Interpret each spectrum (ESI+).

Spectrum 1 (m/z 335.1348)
108.0441(26) [C6H6NO+]
110.0704(24) [C5H8N3+]
122.0634(24)
134.0601(70) [C8H8NO+]
147.0549(100) [C8H7N2O+ (C7H12N2O4 lost)]
152.0697(38) [C8H10NO2+ (C7H9N3O3 lost)]
164.0811(16) [C8H10N3O+ (C7H9NO4 lost)]
243.1236(17)
254.0920(19) [C14H12N3O2+ (CH7NO3 lost)]
271.1183(58) [C14H15N4O2+ (CH2O2 + H2O lost)]
Assignment: C15H19N4O5+; most likely C15H18N4O5 as [M+H]+. No structure assigned. Likely class: Carboxylic acids and derivatives. RT 0.8 min.

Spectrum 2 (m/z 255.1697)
122.0835(36) [C7H10N2+•]
123.0902(23)
135.0912(26) [C8H11N2+ (C5H12O3 lost)]
148.0989(31) [C9H12N2+•]
165.1387(100) [C10H17N2+ (C3H6O3 lost)]
177.1388(56) [C11H17N2+ (C2H6O3 lost)]
191.1535(45) [C12H19N2+ (CH2O2 + H2O lost)]
207.1503(22)
219.1482(50) [C13H19N2O+ (2 H2O lost)]
255.1706(69) [C13H23N2O3+ precursor]
Assignment: C13H23N2O3+; most likely C13H22N2O3 as [M+H]+. No structure assigned. RT 3.6 min.

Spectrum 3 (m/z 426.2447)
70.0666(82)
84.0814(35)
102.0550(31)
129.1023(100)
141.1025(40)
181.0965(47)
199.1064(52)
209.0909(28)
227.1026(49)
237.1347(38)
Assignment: Small ions: 141.1025 C7H13N2O+, 129.1023 C6H13N2O+, 102.0550 C4H8NO2+, 84.0814 C5H10N+. Possible markers: 84.0814 (lysine or pipecolate immonium). RT 3.3 min.

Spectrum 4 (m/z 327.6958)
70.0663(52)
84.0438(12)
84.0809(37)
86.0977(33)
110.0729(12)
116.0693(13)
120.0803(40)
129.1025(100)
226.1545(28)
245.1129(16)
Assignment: Small ions: 120.0803 C8H10N+, 84.0809 C5H10N+, 84.0438 C4H6NO+. Possible markers: 120.0803 (phenylalanine immonium), 84.0809 (lysine or pipecolate immonium). RT 2.8 min.

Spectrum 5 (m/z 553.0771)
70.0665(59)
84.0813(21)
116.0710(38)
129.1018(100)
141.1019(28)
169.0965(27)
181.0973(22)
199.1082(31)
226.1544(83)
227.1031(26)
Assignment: Small ions: 116.0710 C5H10NO2+, 84.0813 C5H10N+. Possible markers: 84.0813 (lysine or pipecolate immonium). RT 3.5 min.

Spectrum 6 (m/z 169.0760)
84.9603(4)
115.0538(22) [C9H7+ (C2H2N2 lost)]
116.0550(4)
121.0763(2)
142.0648(6) [C10H8N+ (HCN lost)]
158.0135(2)
169.0762(100) [C11H9N2+ precursor]
Assignment: Tentatively Norharman, c1ccc2c(c1)[nH]c1cnccc12 (C11H8N2, [M+H]+). RT 3.1 min.
Chance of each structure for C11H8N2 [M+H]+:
Norharman, c1ccc2c(c1)[nH]c1cnccc12: 0.56
5-Carboline, c1ccc2c(c1)[nH]c1ccncc12: 0.05
something else: 0.39

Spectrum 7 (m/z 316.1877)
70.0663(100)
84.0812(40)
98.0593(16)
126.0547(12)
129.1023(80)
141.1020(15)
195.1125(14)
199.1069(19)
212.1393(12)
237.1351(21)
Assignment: Small ions: 129.1023 C6H13N2O+, 84.0812 C5H10N+. Possible markers: 84.0812 (lysine or pipecolate immonium). RT 2.7 min.

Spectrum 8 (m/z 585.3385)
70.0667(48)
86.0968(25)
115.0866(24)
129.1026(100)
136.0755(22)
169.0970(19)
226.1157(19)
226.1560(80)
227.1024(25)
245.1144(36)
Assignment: Small ions: 129.1026 C6H13N2O+, 115.0866 C5H11N2O+, 86.0968 C5H12N+. Possible markers: 86.0968 (leucine or isoleucine immonium). RT 3.5 min.

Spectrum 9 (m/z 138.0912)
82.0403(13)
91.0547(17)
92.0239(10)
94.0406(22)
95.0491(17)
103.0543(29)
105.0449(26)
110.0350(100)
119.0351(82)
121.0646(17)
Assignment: The ion is C8H12NO+. RT 0.5 min.

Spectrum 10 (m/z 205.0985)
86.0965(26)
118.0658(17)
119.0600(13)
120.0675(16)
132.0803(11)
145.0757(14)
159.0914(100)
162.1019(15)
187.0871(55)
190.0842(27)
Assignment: Precursor loses H2O to 187.0871. Small ions: 159.0914 C10H11N2+, 145.0757 C9H9N2+, 132.0803 C9H10N+, 119.0600 C7H7N2+, 118.0658 C8H8N+. Possible markers: 159.0914 (tryptophan immonium). RT 3.4 min.

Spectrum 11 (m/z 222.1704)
122.0823(7)
130.0657(9)
139.0887(9)
159.0689(23)
160.0740(7)
163.1235(100) [C10H15N2+ (CH5N3 lost)]
164.1264(14)
174.0946(8)
202.0880(8)
205.1332(28)
Assignment: C11H20N5+; most likely C11H19N5 as [M+H]+. No structure assigned. This scan alone may not settle the call. RT 2.8 min.

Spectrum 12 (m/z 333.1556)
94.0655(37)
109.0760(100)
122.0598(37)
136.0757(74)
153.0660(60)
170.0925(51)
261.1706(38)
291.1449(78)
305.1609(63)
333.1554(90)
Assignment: Precursor loses CO to 305.1609, C2H2O to 291.1449. Ranked ion formulas (unconfirmed): C16H21N4O4+ 0.80. If right, neutral C16H20N4O4, [M+H]+. Under C16H21N4O4+: main product ions: 305.1609 C15H21N4O3+, 291.1449 C14H19N4O3+, 261.1706 C14H21N4O+, 170.0925 C7H12N3O2+, 153.0660 C7H9N2O2+, 136.0757 C8H10NO+, 122.0598 C7H8NO+, 109.0760 C6H9N2+, 94.0655 C6H8N+. RT 2.7 min.

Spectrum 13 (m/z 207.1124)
94.0650(10) [C6H8N+ (C5H7NO2 lost)]
133.0751(26) [C8H9N2+ (C3H6O2 lost)]
134.0836(30) [C8H10N2+•]
135.0930(14)
146.0837(11) [C9H10N2+•]
147.0914(13) [C9H11N2+ (C2H4O2 lost)]
161.1062(31)
163.1238(11) [C10H15N2+ (CO2 lost)]
179.1188(37) [C10H15N2O+ (CO lost)]
207.1123(100) [C11H15N2O2+ precursor]
Assignment: Best ion formula, uncertain: C11H15N2O2+. This spectrum alone may not be enough to confirm it. RT 1.0 min.

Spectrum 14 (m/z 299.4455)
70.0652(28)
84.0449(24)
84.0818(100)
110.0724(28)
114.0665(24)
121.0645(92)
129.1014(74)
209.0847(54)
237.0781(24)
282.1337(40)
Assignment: Small ions: 84.0449 C4H6NO+, 70.0652 C4H8N+. Possible markers: 84.0449 (glutamate or glutamine fragment), 70.0652 (proline immonium). RT 0.6 min.

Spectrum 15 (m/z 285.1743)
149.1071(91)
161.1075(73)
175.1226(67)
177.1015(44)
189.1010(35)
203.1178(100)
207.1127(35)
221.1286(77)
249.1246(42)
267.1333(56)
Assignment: Small ions: 149.1071 C9H13N2+. RT 2.7 min.

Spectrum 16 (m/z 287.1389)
182.0840(19) [C12H10N2+•]
195.0911(32) [C13H11N2+ (C3H8O3 lost)]
206.0852(18)
207.0896(14) [C11H13NO3+•]
208.0999(30) [C14H12N2+•]
209.1056(45) [C11H15NO3+•]
251.1182(41) [C16H15N2O+ (2 H2O lost)]
269.1266(100)
270.1291(18)
285.1276(14)
Assignment: C16H19N2O3+; most likely C16H18N2O3 as [M+H]+. No structure assigned. Likely class: Harmala alkaloids. RT 3.1 min.
Chance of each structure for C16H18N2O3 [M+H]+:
5-(9H-pyrido[3,4-b]indol-1-yl)pentane-1,2,5-triol, OCC(O)CCC(O)c1nccc2c1[nH]c1ccccc12 (in silico): 0.07
CC(C(O)CO)C(O)c1nccc2c1[nH]c1ccccc12 (in silico): 0.05
OCC(O)C(O)CCc1nccc2c1[nH]c1ccccc12 (in silico): 0.03
something else: 0.85

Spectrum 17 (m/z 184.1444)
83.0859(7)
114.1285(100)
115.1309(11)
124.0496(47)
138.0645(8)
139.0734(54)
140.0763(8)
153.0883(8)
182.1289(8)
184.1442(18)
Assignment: Best ion formula, uncertain: C9H18N3O+. This spectrum alone may not be enough to confirm it. RT 3.2 min.

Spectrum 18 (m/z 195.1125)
122.0835(7)
123.0910(6) [C7H11N2+ (C3H4O2 lost)]
135.0918(41) [C8H11N2+ (C2H4O2 lost)]
136.0982(17)
137.1064(4) [C8H13N2+ (C2H2O2 lost)]
138.0659(4)
147.0916(100) [C9H11N2+ (CH4O2 lost)]
148.0946(8)
149.1070(6) [C9H13N2+ (CH2O2 lost)]
195.1120(4) [C10H15N2O2+ precursor]
Assignment: C10H15N2O2+; most likely C10H14N2O2 as [M+H]+. No structure assigned. RT 2.8 min.

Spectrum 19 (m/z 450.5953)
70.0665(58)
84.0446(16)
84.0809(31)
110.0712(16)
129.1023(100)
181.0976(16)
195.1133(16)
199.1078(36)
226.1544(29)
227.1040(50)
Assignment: Small ions: 129.1023 C6H13N2O+, 110.0712 C5H8N3+, 84.0809 C5H10N+, 84.0446 C4H6NO+. Possible markers: 110.0712 (histidine immonium), 84.0809 (lysine or pipecolate immonium), 84.0446 (glutamate or glutamine fragment). RT 3.3 min.

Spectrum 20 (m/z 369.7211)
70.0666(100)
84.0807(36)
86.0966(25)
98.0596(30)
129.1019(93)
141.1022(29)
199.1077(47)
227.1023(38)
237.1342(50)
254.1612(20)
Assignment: Small ions: 141.1022 C7H13N2O+, 86.0966 C5H12N+, 84.0807 C5H10N+. Possible markers: 86.0966 (leucine or isoleucine immonium), 84.0807 (lysine or pipecolate immonium). RT 3.0 min.

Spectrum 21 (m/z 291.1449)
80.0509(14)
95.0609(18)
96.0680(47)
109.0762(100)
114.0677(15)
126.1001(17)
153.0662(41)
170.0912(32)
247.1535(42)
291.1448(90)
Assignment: Small ions: 153.0662 C7H9N2O2+, 109.0762 C6H9N2+, 95.0609 C5H7N2+. RT 0.8 min.

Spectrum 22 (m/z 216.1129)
117.0700(10) [C9H9+ (C3H5N3O lost)]
121.0754(24) [C7H9N2+ (C5H5NO lost)]
132.0803(16) [C9H10N+ (C3H4N2O lost)]
145.0768(17) [C9H9N2+ (C3H5NO lost)]
146.0956(31) [C10H12N+ (C2H2N2O lost)]
158.0836(18) [C10H10N2+•]
159.0927(25)
173.1069(88) [C11H13N2+ (HNCO lost)]
201.1020(100)
216.1130(10) [C12H14N3O+ precursor]
Assignment: The ion is C12H14N3O+. RT 3.6 min.

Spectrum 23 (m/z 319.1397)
94.0655(27) [C6H8N+]
110.0714(38) [C5H8N3+]
122.0603(66) [C7H8NO+ (C8H11N3O3 lost)]
136.0759(100) [C8H10NO+ (C7H9N3O3 lost)]
137.0782(9)
156.0770(30) [C6H10N3O2+ (C9H9NO2 lost)]
164.0749(13)
228.1133(8) [C13H14N3O+ (C2H5NO3 lost)]
231.1237(30) [C12H15N4O+ (C3H4O3 lost)]
245.1395(20) [C13H17N4O+ (C2H2O3 lost)]
Assignment: Best ion formula, uncertain: C15H19N4O4+. Likely class: Carboxylic acids and derivatives. RT 2.6 min.

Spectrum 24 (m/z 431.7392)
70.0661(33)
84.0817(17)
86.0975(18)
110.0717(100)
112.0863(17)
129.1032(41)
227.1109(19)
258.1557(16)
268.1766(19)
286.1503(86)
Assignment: Small ions: 112.0863 C5H10N3+. RT 2.6 min.

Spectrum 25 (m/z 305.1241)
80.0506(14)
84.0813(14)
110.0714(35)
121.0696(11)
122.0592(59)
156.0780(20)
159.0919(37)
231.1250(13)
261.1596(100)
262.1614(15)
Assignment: Small ions: 159.0919 C10H11N2+, 84.0813 C5H10N+. Possible markers: 159.0919 (tryptophan immonium). RT 1.0 min.

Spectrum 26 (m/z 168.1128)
84.9599(10)
98.0980(12)
100.1126(14) [C6H14N+ (C2N2O lost)]
126.0674(12)
138.0658(100) [C6H8N3O+ (C2H6 lost)]
139.0700(10)
152.0793(16)
153.0902(98) [C7H11N3O+•]
154.0922(8)
168.1116(28) [C8H14N3O+ precursor]
Assignment: Best ion formula, uncertain: C8H14N3O+. This spectrum alone may not be enough to confirm it. RT 1.7 min.

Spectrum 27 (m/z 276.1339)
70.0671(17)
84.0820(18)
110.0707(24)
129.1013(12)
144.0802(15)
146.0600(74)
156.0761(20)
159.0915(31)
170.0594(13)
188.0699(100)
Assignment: Ranked ion formulas (unconfirmed): C14H18N3O3+ 0.60. If right, neutral C14H17N3O3, [M+H]+. Under C14H18N3O3+: peaks explained: 188.0699 C11H10NO2+, 170.0594 C11H8NO+, 159.0915 C10H11N2+, 156.0761 C6H10N3O2+, 146.0600 C9H8NO+, 144.0802 C10H10N+, 129.1013 C6H13N2O+, 110.0707 C5H8N3+. RT 2.8 min.

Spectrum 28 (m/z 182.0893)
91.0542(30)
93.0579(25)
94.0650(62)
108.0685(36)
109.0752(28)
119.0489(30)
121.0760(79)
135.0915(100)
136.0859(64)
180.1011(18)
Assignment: Unknown. RT 0.7 min.

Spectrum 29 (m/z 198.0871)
82.0660(24) [C5H8N+ (C3H4N2O3 lost)]
110.0628(27)
122.0839(24) [C7H10N2+•]
124.0498(25) [C5H6N3O+ (C3H6O2 lost)]
135.0910(34)
138.0717(50)
139.0738(50) [C6H9N3O+•]
151.0868(32)
152.0809(100) [C7H10N3O+ (CH2O2 lost)]
198.0846(30)
Assignment: Best ion formula, uncertain: C8H12N3O3+. RT 0.6 min.

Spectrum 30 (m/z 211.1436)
84.0822(6)
84.9589(4)
94.0656(7) [C6H8N+ (C5H11NO2 lost)]
120.0811(10) [C8H10N+ (C3H9NO2 lost)]
132.0812(6) [C9H10N+ (C2H9NO2 lost)]
133.0882(17)
148.1120(100) [C10H14N+ (CH5NO2 lost)]
149.1125(19)
150.0900(5)
175.1243(18)
Assignment: C11H19N2O2+; most likely C11H18N2O2 as [M+H]+. No structure assigned. RT 1.2 min.

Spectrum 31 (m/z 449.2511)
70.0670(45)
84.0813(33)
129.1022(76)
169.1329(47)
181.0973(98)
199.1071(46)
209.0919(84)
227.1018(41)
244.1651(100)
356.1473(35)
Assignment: Small ions: 129.1022 C6H13N2O+, 84.0813 C5H10N+. Possible markers: 84.0813 (lysine or pipecolate immonium). RT 3.2 min.

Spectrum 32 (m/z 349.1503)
109.0761(50) [C6H9N2+]
121.0759(20) [C7H9N2+]
122.0605(18) [C7H8NO+]
147.0549(20) [C8H7N2O+]
153.0657(20) [C7H9N2O2+ (C9H12N2O3 lost)]
165.0658(29) [C8H9N2O2+ (C8H12N2O3 lost)]
182.0925(31) [C8H12N3O2+ (C8H9NO3 lost)]
259.1552(25) [C14H19N4O+ (C2H2O4 lost)]
303.1452(100) [C15H19N4O3+ (CH2O2 lost)]
331.1402(28) [C16H19N4O4+ (H2O lost)]
Assignment: C16H21N4O5+; most likely C16H20N4O5 as [M+H]+. No structure assigned. RT 0.8 min.

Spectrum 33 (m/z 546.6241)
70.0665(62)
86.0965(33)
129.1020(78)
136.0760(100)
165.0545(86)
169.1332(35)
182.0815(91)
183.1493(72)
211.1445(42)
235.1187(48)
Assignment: Small ions: 136.0760 C8H10NO+, 86.0965 C5H12N+. Possible markers: 136.0760 (tyrosine immonium), 86.0965 (leucine or isoleucine immonium). RT 3.4 min.

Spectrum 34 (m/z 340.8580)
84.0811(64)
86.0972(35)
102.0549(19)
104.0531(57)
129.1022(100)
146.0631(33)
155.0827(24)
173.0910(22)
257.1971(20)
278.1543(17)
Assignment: Small ions: 129.1022 C6H13N2O+, 102.0549 C4H8NO2+, 86.0972 C5H12N+, 84.0811 C5H10N+. Possible markers: 86.0972 (leucine or isoleucine immonium), 84.0811 (lysine or pipecolate immonium). RT 3.3 min.

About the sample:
Source given for the study: food metagenome
Acquired on: maXis
Preparation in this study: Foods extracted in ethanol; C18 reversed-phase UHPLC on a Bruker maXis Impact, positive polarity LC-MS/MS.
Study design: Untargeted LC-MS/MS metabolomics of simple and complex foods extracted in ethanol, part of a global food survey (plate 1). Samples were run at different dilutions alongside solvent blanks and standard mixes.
Extract: ethanol
Material: food
Method: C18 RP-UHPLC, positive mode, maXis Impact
Dose: 10x dilution
Dataset: FOOD Project - Plate 1
